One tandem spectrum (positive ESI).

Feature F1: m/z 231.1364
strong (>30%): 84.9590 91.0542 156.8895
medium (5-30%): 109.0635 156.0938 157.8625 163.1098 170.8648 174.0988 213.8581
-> Low-mass fragments fit 91.0542 C7H7+.

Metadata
Source: Homo sapiens
Instrument: 6545 Q-TOF LC/MS
Study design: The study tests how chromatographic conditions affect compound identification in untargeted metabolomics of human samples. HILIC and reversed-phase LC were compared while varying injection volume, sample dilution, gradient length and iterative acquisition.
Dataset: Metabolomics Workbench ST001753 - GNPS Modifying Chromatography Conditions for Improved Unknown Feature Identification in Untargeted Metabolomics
